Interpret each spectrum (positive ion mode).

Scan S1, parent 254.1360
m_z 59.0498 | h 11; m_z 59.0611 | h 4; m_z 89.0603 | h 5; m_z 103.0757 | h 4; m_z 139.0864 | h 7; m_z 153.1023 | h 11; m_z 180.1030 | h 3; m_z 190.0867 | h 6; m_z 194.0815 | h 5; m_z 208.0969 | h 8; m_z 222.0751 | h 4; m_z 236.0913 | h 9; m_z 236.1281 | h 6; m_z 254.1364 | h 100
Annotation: The ion is C11H21NNaO4+. Another ion of the same compound would help confirm this. It comes off at 2.5 min.

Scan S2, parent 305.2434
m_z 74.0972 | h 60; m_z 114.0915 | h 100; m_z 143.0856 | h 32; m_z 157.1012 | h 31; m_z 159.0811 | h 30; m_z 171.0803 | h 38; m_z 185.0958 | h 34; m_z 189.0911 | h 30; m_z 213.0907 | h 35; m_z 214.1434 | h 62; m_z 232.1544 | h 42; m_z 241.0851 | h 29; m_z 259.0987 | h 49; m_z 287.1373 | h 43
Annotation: Tentative composition C15H33N2O4+. This scan alone may not settle the call. It comes off at 2.5 min.

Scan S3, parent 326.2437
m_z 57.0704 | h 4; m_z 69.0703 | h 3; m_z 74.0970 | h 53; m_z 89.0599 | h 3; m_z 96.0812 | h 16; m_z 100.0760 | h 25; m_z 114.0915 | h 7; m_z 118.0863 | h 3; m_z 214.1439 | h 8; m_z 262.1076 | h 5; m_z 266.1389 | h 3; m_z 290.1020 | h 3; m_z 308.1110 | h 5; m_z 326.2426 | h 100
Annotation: Formula candidates: C17H32N3O3+ 0.63. The first would be C17H31N3O3 as [M+H]+. Under C17H32N3O3+: assigned ions: 214.1439 C11H20NO3+, 118.0863 C5H12NO2+, 114.0915 C6H12NO+, 100.0760 C5H10NO+, 96.0812 C6H10N+, 74.0970 C4H12N+, 69.0703 C5H9+, 57.0704 C4H9+. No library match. It comes off at 2.5 min.

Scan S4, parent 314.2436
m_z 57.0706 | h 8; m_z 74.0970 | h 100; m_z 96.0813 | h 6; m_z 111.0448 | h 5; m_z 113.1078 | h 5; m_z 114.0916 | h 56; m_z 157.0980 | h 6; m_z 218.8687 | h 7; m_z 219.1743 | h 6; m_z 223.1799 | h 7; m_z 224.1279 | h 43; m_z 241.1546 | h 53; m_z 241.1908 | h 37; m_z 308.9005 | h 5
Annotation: Tentative composition C16H32N3O3+. It comes off at 2.5 min.
Peak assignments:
- 241.1908 C13H25N2O2+ (loss of C3H7NO)
- 241.1546 C12H21N2O3+ (loss of C4H11N)
- 219.1743 C15H23O+ (loss of CH9N3O2)
- 157.0980 C7H13N2O2+
- 114.0916 C6H12NO+
- 113.1078 C6H13N2+
- 111.0448 C6H7O2+
- 96.0813 C6H10N+
- 74.0970 C4H12N+
- 57.0706 C4H9+

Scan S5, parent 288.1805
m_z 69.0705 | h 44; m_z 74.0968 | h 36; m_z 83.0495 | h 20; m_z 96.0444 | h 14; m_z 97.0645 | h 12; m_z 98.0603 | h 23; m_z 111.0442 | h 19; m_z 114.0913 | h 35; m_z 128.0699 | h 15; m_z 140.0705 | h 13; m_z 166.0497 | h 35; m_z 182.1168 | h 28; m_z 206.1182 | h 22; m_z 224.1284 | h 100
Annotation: Likely formula C14H25NO5 ([M+H]+, ion C14H26NO5+). It comes off at 2.5 min.
Peak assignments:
- 224.1284 C12H18NO3+ (loss of C2H8O2)
- 206.1182 C12H16NO2+ (loss of C2H10O3)
- 140.0705 C7H10NO2+
- 114.0913 C6H12NO+
- 111.0442 C6H7O2+
- 98.0603 C5H8NO+
- 97.0645 C6H9O+
- 96.0444 C5H6NO+
- 83.0495 C5H7O+
- 74.0968 C4H12N+
- 69.0705 C5H9+

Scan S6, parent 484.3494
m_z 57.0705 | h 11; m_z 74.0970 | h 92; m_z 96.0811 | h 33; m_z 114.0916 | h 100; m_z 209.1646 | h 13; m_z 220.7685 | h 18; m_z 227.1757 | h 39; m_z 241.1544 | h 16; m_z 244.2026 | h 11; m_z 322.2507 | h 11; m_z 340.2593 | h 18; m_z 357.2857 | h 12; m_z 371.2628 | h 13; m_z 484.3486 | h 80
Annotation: Tentative composition C24H46N5O5+. It comes off at 2.6 min.
Peak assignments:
- 484.3486 C24H46N5O5+ (precursor)
- 340.2593 C18H34N3O3+
- 322.2507 C18H32N3O2+
- 244.2026 C12H26N3O2+
- 227.1757 C12H23N2O2+
- 209.1646 C12H21N2O+
- 114.0916 C6H12NO+
- 96.0811 C6H10N+
- 74.0970 C4H12N+
- 57.0705 C4H9+

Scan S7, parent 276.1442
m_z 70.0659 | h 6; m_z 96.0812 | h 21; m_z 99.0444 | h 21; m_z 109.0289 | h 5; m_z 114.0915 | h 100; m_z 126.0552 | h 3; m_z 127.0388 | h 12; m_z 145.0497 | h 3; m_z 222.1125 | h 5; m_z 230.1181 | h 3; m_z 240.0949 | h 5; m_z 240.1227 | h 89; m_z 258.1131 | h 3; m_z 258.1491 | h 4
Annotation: Likely formula C12H21NO6 ([M+H]+, ion C12H22NO6+). It comes off at 2.6 min.
Peak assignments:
- 240.1227 C12H18NO4+ (loss of 2 H2O)
- 222.1125 C12H16NO3+ (loss of 3 H2O)
- 127.0388 C6H7O3+
- 114.0915 C6H12NO+
- 109.0289 C6H5O2+
- 99.0444 C5H7O2+
- 96.0812 C6H10N+
- 70.0659 C4H8N+

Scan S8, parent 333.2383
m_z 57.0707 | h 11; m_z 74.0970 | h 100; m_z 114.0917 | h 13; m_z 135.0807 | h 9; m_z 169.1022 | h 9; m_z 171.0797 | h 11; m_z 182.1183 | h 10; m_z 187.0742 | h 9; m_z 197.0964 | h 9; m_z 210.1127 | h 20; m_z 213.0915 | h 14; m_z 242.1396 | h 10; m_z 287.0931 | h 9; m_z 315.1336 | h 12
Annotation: Low-mass fragments fit 114.0917 C6H12NO+, 74.0970 C4H12N+. Formula candidates: C16H33N2O5+ 0.17. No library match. It comes off at 2.6 min.

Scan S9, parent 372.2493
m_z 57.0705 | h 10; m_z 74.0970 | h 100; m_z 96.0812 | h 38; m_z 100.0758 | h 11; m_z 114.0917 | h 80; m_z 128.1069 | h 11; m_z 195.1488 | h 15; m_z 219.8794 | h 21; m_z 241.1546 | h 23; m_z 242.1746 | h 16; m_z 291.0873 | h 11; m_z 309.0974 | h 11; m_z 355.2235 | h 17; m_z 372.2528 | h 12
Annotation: Likely formula C18H33N3O5 ([M+H]+, ion C18H34N3O5+). It comes off at 2.6 min.
Peak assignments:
- 372.2528 C18H34N3O5+ (precursor)
- 355.2235 C18H31N2O5+ (loss of NH3)
- 241.1546 C12H21N2O3+
- 195.1488 C11H19N2O+
- 128.1069 C7H14NO+
- 114.0917 C6H12NO+
- 100.0758 C5H10NO+
- 96.0812 C6H10N+
- 74.0970 C4H12N+
- 57.0705 C4H9+

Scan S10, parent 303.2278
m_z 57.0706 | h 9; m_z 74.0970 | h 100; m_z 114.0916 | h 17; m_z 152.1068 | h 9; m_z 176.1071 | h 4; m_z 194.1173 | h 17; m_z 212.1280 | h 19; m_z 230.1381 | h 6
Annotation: Formula candidates: C15H31N2O4+ 0.55. The first would be C15H30N2O4 as [M+H]+. Under C15H31N2O4+: main product ions: 152.1068 C9H14NO+, 114.0916 C6H12NO+, 74.0970 C4H12N+, 57.0706 C4H9+. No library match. It comes off at 2.6 min.

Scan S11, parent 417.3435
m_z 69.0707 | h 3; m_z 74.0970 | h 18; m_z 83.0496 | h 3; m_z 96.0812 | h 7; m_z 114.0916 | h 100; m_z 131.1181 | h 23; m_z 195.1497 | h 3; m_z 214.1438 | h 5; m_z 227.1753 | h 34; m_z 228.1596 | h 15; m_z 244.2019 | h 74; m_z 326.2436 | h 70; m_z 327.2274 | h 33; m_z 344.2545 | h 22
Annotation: Tentative composition C21H45N4O4+. Another ion of the same compound would help confirm this. It comes off at 2.7 min.
Peak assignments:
- 344.2545 C17H34N3O4+ (loss of C4H11N)
- 244.2019 C12H26N3O2+
- 228.1596 C12H22NO3+
- 227.1753 C12H23N2O2+
- 214.1438 C11H20NO3+
- 131.1181 C6H15N2O+
- 114.0916 C6H12NO+
- 96.0812 C6H10N+
- 74.0970 C4H12N+

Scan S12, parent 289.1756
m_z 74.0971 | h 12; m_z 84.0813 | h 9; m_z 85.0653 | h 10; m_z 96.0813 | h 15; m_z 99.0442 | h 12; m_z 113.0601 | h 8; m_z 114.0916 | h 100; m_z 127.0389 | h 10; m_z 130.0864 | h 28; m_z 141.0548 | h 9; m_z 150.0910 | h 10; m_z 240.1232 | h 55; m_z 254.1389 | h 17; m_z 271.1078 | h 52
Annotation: Tentative composition C13H25N2O5+. It comes off at 2.7 min.
Peak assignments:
- 254.1389 C13H20NO4+ (loss of H2O + NH3)
- 240.1232 C12H18NO4+ (loss of CH7NO)
- 150.0910 C9H12NO+
- 141.0548 C7H9O3+
- 130.0864 C6H12NO2+
- 127.0389 C6H7O3+
- 114.0916 C6H12NO+
- 113.0601 C6H9O2+
- 99.0442 C5H7O2+
- 96.0813 C6H10N+
- 85.0653 C5H9O+
- 84.0813 C5H10N+
- 74.0971 C4H12N+

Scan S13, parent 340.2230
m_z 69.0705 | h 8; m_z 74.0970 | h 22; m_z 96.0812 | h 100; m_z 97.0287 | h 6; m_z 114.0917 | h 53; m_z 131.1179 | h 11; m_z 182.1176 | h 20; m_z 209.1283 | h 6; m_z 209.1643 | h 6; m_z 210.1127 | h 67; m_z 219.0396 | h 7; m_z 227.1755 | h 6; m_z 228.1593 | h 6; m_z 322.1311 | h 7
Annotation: [M+H]+ of C17H29N3O4; a weak lead is 6-[6-[[(Z)-4-oxopent-2-enoyl]amino]hexanoylamino]hexanamide, CC(=O)C=CC(=O)NCCCCCC(=O)NCCCCCC(N)=O or something close to it. It comes off at 2.7 min.
Ranked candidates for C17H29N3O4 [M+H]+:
- 6-[6-[[(Z)-4-oxopent-2-enoyl]amino]hexanoylamino]hexanamide, CC(=O)C=CC(=O)NCCCCCC(=O)NCCCCCC(N)=O: 0.41
- none of these: 0.59
Peak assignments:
- 228.1593 C12H22NO3+
- 227.1755 C12H23N2O2+
- 210.1127 C11H16NO3+
- 209.1283 C11H17N2O2+
- 182.1176 C10H16NO2+
- 131.1179 C6H15N2O+
- 114.0917 C6H12NO+
- 97.0287 C5H5O2+
- 96.0812 C6H10N+
- 74.0970 C4H12N+
- 69.0705 C5H9+

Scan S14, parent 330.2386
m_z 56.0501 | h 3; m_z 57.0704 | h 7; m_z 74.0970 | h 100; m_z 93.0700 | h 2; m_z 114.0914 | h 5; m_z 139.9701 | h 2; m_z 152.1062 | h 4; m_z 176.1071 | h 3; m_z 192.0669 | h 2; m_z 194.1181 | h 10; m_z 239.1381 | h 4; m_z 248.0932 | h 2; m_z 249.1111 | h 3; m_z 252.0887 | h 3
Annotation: The ion is C16H32N3O4+. This scan alone may not settle the call. It comes off at 2.7 min.
Peak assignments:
- 114.0914 C6H12NO+
- 74.0970 C4H12N+
- 57.0704 C4H9+

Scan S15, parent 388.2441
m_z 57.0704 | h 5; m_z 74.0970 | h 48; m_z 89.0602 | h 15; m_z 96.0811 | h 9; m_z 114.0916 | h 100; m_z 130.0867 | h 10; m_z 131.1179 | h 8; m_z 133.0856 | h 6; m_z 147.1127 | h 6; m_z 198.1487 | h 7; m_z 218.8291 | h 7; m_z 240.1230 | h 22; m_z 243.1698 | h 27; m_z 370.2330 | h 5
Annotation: Tentative composition C18H34N3O6+. It comes off at 2.7 min.
Peak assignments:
- 240.1230 C12H18NO4+
- 198.1487 C11H20NO2+
- 147.1127 C6H15N2O2+
- 133.0856 C6H13O3+
- 131.1179 C6H15N2O+
- 130.0867 C6H12NO2+
- 114.0916 C6H12NO+
- 96.0811 C6H10N+
- 89.0602 C4H9O2+
- 74.0970 C4H12N+
- 57.0704 C4H9+

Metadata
Source given for the study: environmental samples
Mass spectrometer: Q Exactive
Study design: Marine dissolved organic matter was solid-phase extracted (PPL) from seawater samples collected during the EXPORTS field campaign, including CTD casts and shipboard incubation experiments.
Time: start (T0)
Method: LC-MS/MS positive mode, Q Exactive
Depth: 5m
Setting: shipboard incubation experiment
Material: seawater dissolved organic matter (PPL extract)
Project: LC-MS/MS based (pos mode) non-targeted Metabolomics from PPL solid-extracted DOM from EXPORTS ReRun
